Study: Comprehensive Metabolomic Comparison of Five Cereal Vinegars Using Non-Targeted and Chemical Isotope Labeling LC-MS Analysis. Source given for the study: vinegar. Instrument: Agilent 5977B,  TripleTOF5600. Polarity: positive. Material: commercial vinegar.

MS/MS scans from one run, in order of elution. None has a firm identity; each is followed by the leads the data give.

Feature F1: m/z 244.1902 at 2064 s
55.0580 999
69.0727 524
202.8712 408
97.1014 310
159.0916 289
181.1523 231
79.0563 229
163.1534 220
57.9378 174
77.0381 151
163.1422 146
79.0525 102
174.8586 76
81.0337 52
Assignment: Composition C13H26NO3+; not identified further. A better scan would help confirm this. Much of the strong signal is not assigned to this ion.

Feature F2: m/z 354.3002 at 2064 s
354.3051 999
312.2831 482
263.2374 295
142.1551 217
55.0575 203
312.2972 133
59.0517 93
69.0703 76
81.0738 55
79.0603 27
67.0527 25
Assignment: Neutral losses: C3H9NO2 to 263.2374. Low-mass fragments fit 69.0703 C5H9+.

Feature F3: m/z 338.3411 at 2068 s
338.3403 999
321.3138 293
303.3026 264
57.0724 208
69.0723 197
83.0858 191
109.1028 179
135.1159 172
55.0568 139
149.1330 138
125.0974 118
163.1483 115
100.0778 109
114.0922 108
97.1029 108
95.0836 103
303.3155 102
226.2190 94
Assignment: A weak lead: FA 22:1 amide, C22H43NO, [M+H]+.

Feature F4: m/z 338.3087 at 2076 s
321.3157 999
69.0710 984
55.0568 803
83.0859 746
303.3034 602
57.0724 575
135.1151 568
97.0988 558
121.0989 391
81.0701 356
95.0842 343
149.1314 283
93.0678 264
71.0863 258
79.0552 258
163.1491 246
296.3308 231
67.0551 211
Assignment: Low-mass fragments fit 163.1491 C12H19+, 83.0859 C6H11+, 81.0701 C6H9+, 79.0552 C6H7+, 71.0863 C5H11+, 69.0710 C5H9+, 67.0551 C5H7+.

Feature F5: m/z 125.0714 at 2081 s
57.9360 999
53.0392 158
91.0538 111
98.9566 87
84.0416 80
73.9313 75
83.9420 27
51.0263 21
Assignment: Low-mass fragments fit 53.0392 C4H5+.

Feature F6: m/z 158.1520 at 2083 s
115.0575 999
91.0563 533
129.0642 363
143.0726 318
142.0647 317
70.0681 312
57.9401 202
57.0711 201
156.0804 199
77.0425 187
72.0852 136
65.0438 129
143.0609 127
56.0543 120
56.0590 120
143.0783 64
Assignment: Unassigned.

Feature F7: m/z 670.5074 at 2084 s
283.2633 999 C18H35O2+
670.5151 362 precursor
653.4709 291
397.2827 87 C19H41O8+
141.0911 42 C8H13O2+
425.3185 36
119.0838 14
133.0920 10
Assignment: Tentatively CCCCCCCCCCCCCCCC(=O)OCCOCCOCCOCCOCCOCCOCCOCCOCCO or a related isomer (C34H68O11, [M+NH4]+). A better scan would help confirm this.
Candidates for C34H68O11 [M+NH4]+, with the chance of each: CCCCCCCCCCCCCCCC(=O)OCCOCCOCCOCCOCCOCCOCCOCCOCCO: 0.62; none of these: 0.38

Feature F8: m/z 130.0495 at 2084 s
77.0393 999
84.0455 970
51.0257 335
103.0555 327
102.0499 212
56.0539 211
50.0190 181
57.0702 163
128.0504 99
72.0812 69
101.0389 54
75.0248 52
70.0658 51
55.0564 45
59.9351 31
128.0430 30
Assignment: Composition C5H8NO3+; not identified further.

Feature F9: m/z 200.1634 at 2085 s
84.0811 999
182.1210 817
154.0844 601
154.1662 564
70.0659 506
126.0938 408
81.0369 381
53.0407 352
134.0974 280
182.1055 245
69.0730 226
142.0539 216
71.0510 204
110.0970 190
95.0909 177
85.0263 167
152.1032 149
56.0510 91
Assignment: Tentative composition C11H22NO2+. A better scan would help confirm this. Much of the strong signal is not assigned to this ion.

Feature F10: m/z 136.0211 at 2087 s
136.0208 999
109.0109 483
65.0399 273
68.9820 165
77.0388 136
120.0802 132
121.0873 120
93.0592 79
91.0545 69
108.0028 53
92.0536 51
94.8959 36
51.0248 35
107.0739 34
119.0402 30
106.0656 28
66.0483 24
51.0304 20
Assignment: Composition C7H6NS+; not identified further. A better scan would help confirm this.

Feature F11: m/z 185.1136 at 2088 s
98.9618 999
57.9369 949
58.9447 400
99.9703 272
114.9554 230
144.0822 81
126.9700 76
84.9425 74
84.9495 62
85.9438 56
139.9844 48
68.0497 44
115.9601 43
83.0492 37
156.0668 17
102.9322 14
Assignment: Reads as inorganic or metal-containing ion.

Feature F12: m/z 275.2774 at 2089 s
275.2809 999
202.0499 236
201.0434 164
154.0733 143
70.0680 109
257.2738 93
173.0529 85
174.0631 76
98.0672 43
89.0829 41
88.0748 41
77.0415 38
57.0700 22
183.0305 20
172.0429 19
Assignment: Low-mass fragments fit 57.0700 C4H9+.

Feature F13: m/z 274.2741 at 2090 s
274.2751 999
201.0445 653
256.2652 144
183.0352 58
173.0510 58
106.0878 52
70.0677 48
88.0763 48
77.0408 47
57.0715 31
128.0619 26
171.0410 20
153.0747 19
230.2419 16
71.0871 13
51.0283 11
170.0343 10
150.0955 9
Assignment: Neutral losses: H2O to 256.2652. Low-mass fragments fit 88.0763 C4H10NO+.

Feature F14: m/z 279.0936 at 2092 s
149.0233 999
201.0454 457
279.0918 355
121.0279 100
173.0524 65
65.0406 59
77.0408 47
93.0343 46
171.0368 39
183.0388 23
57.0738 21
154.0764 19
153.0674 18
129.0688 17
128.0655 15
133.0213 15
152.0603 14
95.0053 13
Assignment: Composition C18H16OP+; not identified further. Much of the strong signal is not assigned to this ion.

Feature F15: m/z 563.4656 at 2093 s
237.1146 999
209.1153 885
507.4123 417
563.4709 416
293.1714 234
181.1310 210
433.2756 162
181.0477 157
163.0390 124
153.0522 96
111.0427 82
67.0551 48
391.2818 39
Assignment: Composition C35H63O5+; not identified further. A better scan would help confirm this.

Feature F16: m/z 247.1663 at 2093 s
124.0871 999 C6H10N3+
165.1197 140
148.0878 132 C8H10N3+ (loss of C4H9N3)
83.0676 119
107.0569 112
146.0531 79
104.0478 67
229.1361 66
165.1070 56
148.0768 53
247.1644 34 precursor
Assignment: Tentative composition C12H19N6+. This spectrum alone may not be enough to confirm it.

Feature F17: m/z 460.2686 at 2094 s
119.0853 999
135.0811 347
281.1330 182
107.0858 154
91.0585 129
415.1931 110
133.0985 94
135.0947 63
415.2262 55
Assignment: Low-mass fragments fit 135.0811 C9H11O+, 119.0853 C9H11+, 107.0858 C8H11+.

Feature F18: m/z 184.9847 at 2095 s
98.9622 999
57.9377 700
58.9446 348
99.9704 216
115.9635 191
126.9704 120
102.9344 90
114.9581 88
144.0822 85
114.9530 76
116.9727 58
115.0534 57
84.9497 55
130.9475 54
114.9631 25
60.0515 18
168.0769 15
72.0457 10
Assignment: Reads as inorganic or metal-containing ion.

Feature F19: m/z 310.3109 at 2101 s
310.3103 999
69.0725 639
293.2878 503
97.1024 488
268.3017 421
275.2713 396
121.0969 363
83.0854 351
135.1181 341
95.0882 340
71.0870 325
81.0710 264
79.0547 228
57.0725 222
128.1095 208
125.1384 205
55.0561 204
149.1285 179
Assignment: Composition C20H40NO+; not identified further.

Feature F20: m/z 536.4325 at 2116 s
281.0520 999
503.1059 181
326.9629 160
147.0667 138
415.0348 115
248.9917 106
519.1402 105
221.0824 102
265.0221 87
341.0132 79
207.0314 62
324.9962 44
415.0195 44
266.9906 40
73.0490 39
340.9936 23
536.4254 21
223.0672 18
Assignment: Reads as siloxane background ion.

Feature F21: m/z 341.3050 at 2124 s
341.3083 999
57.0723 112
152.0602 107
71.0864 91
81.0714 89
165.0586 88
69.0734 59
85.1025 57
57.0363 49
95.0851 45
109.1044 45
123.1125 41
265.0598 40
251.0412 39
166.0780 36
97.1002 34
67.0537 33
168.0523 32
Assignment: Low-mass fragments fit 97.1002 C7H13+, 95.0851 C7H11+, 71.0864 C5H11+.

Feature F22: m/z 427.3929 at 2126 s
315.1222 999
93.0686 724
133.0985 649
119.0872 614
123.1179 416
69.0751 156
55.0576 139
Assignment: Composition C30H51O+; not identified further. A better scan would help confirm this.

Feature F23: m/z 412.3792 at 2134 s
366.3713 999 C24H48NO+ (loss of CH2O2)
349.3479 215 C24H45O+ (loss of CH5NO2)
149.1332 162 C11H17+
71.0870 90
111.0700 75
153.1260 66
320.2703 63
268.2787 58
69.0751 44
55.0555 39
83.0837 32
69.0698 29
57.0726 27
Assignment: Ion C25H50NO3+, likely [M+H]+ of C25H49NO3; structure open. A better scan would help confirm this.

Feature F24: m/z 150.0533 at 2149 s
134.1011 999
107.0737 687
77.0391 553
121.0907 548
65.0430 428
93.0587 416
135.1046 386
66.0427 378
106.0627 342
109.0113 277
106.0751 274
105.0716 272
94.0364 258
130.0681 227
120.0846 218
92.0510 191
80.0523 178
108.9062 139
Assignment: Neutral losses: CO2 to 106.0627.

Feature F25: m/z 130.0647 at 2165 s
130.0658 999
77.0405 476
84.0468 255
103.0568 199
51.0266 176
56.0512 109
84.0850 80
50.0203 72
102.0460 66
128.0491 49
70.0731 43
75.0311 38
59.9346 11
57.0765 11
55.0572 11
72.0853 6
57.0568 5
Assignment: Tentative composition C9H8N+. This spectrum alone may not be enough to confirm it. Much of the strong signal is not assigned to this ion.
